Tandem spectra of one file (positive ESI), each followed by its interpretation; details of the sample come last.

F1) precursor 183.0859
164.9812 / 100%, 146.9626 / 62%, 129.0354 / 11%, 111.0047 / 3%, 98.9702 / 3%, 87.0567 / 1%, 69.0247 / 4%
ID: Likely siloxane background ion. This scan alone may not settle the call. RT 731 s. Collision energy 35.

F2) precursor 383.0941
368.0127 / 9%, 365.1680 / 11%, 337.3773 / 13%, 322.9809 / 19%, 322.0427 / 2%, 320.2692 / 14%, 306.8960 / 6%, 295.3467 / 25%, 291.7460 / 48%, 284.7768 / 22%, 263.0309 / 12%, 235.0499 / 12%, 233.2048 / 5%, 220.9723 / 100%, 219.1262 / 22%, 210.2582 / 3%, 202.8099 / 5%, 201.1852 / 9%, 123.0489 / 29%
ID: Tentative composition C12H24KO11+. Another ion of the same compound would help confirm this. Some main peaks are unassigned, so the spectrum may be mixed. RT 760 s. Collision energy 35.

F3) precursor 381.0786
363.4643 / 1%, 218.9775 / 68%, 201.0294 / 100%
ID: Likely inorganic or metal-containing ion. This scan alone may not settle the call. RT 777 s. Collision energy 35.

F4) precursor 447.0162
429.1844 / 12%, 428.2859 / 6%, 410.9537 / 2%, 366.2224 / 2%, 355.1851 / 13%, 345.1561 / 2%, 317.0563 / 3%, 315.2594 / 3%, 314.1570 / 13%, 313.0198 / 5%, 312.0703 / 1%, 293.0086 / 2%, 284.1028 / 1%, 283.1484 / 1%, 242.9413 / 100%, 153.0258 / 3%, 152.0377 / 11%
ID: Formula candidates: C15H15N2O10S2+ (score 0.48, explains 47%). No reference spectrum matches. RT 854 s. Collision energy 35.

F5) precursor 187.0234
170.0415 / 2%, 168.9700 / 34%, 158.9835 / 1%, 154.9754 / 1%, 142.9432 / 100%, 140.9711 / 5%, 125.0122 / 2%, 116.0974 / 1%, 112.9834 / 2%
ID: Likely inorganic or metal-containing ion. RT 855 s. Collision energy 35.

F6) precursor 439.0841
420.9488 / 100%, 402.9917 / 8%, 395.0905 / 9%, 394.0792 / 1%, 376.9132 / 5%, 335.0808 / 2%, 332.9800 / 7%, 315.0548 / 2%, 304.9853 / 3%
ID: Likely inorganic or metal-containing ion. This scan alone may not settle the call. The spectrum may be mixed. RT 898 s. Collision energy 35.

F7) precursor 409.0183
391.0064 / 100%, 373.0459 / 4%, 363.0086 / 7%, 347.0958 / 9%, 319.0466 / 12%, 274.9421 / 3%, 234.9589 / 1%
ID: Likely inorganic or metal-containing ion. This scan alone may not settle the call. RT 899 s. Collision energy 35.

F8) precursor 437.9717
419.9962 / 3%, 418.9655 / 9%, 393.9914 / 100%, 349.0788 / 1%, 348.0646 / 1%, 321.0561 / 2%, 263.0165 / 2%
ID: Likely inorganic or metal-containing ion. This scan alone may not settle the call. RT 904 s. Collision energy 35.

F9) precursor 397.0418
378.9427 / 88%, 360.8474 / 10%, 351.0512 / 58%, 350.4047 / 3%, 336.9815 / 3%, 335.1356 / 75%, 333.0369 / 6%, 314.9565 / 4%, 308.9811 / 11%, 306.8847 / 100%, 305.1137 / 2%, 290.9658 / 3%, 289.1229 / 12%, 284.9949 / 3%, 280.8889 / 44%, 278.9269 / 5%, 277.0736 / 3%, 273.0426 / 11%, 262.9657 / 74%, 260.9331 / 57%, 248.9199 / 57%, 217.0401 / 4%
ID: Likely inorganic or metal-containing ion. RT 987 s. Collision energy 35.

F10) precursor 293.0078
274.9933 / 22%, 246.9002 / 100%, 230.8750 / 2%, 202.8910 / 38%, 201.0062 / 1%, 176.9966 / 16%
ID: Likely inorganic or metal-containing ion. RT 996 s. Collision energy 35.

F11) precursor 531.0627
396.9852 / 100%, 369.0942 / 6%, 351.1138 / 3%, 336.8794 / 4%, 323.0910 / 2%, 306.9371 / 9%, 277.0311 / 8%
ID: Likely inorganic or metal-containing ion. This scan alone may not settle the call. RT 1008 s. Collision energy 35.

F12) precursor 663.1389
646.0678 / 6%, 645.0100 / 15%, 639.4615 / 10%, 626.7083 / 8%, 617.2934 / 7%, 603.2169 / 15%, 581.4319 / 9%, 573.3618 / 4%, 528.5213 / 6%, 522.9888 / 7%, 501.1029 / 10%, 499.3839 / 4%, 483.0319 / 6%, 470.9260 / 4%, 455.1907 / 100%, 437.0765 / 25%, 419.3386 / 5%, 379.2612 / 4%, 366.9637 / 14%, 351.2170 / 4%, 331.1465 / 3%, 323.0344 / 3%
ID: Formula candidates: C20H32N4O19P+ (score 0.52, explains 42%); C26H31O20+ (score 0.16, explains 38%). The first would be C20H31N4O19P as [M+H]+. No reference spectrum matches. The spectrum may be mixed. RT 1011 s. Collision energy 35.

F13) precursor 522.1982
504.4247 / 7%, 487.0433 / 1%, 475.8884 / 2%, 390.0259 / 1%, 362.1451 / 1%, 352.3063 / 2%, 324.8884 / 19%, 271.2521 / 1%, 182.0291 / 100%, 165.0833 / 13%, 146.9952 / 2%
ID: Formula candidates: C17H38N3O11P2+ (score 0.30, explains 55%). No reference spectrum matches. The spectrum may be mixed. RT 1181 s. Collision energy 35.

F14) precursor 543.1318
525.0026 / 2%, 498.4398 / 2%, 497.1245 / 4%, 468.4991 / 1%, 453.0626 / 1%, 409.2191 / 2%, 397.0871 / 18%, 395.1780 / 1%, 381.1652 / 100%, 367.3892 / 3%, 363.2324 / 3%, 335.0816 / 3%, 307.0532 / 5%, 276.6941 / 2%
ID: Formula candidates: C19H31N2O12S2+ (score 0.13, explains 69%). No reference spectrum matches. RT 1187 s. Collision energy 35.

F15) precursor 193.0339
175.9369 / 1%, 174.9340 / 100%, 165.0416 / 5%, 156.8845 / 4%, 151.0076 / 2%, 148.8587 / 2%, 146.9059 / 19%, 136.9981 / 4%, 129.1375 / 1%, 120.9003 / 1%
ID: Likely inorganic or metal-containing ion. RT 1224 s. Collision energy 35.

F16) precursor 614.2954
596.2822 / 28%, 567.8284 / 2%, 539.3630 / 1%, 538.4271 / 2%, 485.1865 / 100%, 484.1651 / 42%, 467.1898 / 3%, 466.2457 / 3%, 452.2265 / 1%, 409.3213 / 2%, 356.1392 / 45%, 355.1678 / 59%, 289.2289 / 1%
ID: Formula: undetermined. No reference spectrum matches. The spectrum may be mixed. RT 1258 s. Collision energy 35.

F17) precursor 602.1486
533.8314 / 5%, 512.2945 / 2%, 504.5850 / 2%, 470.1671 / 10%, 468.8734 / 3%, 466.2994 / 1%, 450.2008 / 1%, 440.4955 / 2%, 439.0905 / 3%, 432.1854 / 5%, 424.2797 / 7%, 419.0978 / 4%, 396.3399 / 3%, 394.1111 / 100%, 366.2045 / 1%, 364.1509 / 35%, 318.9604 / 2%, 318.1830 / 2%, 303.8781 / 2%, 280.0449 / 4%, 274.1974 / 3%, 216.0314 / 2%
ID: Formula candidates: C20H34N3O14P2+ (score 0.16, explains 71%). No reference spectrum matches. RT 1334 s. Collision energy 35.

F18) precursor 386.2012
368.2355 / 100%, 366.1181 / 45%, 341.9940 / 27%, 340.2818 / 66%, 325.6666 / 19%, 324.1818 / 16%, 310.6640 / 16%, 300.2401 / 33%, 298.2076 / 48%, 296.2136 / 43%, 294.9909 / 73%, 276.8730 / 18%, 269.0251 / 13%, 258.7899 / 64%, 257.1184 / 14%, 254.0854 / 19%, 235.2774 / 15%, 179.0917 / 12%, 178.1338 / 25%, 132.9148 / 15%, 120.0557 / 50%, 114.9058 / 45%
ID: Small ions: 120.0557 C6H6N3+. Formula: undetermined. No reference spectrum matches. RT 1356 s. Collision energy 35.

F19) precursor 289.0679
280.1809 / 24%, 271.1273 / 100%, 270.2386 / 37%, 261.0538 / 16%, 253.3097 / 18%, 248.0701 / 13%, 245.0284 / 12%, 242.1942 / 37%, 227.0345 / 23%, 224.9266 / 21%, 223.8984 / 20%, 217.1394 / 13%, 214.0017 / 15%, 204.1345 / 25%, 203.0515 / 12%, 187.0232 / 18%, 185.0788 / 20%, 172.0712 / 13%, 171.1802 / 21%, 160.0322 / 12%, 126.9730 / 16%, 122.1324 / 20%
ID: Small ions: 172.0712 C6H10N3O3+. Formula: undetermined. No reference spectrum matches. RT 1414 s. Collision energy 35.

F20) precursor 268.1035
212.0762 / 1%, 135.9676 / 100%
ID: Tentative composition C10H14N5O4+. This scan alone may not settle the call. Some main peaks are unassigned, so the spectrum may be mixed. RT 1465 s. Collision energy 35.

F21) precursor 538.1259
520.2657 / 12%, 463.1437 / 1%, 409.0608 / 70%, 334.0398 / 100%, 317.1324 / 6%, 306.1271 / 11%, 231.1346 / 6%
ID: Formula candidates: C32H21NNaO6+ (score 0.10, explains 85%). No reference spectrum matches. RT 1476 s. Collision energy 35.

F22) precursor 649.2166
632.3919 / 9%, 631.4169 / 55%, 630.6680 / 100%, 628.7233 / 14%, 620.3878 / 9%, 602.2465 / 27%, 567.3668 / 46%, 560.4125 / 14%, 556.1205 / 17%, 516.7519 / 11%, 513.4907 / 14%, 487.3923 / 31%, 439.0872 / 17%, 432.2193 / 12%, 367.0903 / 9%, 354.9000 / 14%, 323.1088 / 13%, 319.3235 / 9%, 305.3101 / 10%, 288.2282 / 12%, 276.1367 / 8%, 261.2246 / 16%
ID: Tentative composition C24H41O20+. This scan alone may not settle the call. Some main peaks are unassigned, so the spectrum may be mixed. RT 1486 s. Collision energy 35.

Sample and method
Listed for the study as a whole: Petroselinum crispum, blank sample
Instrument: LTQ-FT (Thermo Fisher Scientific)
Run details: tissue: shoot; organism: Petroselinum crispum; treatment: cultivation shelf grown
Study: LC-MS analysis of parsley
